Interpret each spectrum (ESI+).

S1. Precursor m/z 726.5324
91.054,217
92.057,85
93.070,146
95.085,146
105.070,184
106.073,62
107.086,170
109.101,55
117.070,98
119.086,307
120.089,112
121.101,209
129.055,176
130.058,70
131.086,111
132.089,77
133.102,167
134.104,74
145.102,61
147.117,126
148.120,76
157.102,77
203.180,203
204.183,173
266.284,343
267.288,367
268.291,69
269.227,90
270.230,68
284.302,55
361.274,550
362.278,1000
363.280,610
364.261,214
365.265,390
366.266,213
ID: Tentative composition C41H75NO7P+. What was isolated is the M+2 isotope of that ion. Estimated probability 0.56. It comes off at 1214 s.

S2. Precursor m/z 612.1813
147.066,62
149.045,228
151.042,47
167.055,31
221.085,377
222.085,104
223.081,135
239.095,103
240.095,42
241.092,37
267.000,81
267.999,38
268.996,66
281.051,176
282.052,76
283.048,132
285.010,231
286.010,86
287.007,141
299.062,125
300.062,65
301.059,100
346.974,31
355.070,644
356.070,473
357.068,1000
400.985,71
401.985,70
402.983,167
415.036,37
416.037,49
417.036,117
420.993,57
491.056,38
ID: By mass alone: 149.045 C5H9O5+, 147.066 C6H11O4+. It comes off at 1217 s.

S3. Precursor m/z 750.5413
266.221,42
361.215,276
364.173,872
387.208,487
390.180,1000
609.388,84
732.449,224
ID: Tentative composition C43H77NO7P+. A better scan would help confirm this. Estimated probability 0.78. It comes off at 1218 s.
Assigned peaks: 361.215 = C25H29O2+ | 387.208 = C23H32O3P+ | 390.180 = C18H31O7P+•

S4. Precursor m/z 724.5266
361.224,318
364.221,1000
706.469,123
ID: Tentative composition C41H75NO7P+. A better scan would help confirm this. It comes off at 1219 s.

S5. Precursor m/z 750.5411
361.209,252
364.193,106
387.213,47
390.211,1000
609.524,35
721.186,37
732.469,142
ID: Tentatively the lipid PE 38:4 (C43H78NO8P, [M+H-H2O]+). Estimated probability 0.68. It comes off at 1227 s.

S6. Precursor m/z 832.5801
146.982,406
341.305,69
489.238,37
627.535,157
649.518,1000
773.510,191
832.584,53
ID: Tentatively the lipid PC 38:4 (C46H84NO8P, [M+Na]+). Estimated probability 0.50. It comes off at 1243 s.
Assigned peaks: 146.982 = C2H5NaO4P+ | 341.305 = C21H41O3+ | 627.535 = C41H71O4+ | 773.510 = C43H75NaO8P+ (C3H9N lost) | 832.584 = C46H84NNaO8P+ (precursor)

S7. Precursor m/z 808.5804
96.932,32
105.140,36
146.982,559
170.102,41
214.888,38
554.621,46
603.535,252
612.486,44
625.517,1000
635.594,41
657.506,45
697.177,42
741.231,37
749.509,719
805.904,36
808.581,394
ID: Tentative composition C44H84NNaO8P+. Class: Glycerophospholipids. Estimated probability 0.64. It comes off at 1255 s.
Assigned peaks: 146.982 = C2H5NaO4P+ | 603.535 = C39H71O4+ | 635.594 = C39H80NaO4+ | 749.509 = C41H75NaO8P+ (C3H9N lost) | 808.581 = C44H84NNaO8P+ (precursor)

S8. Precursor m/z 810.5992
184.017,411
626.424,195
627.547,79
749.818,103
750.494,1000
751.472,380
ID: Tentative composition C46H85NO8P+. Much of the strong signal is not assigned to this ion. It comes off at 1259 s.

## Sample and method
Species: Homo sapiens
Instrument: LTQ Velos ETD
Study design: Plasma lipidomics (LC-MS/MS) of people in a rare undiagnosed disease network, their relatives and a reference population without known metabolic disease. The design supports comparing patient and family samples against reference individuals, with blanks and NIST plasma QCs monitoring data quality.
Method: LC-MS/MS lipidomics positive mode
Clinical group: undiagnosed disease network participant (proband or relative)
Material: blood plasma
Data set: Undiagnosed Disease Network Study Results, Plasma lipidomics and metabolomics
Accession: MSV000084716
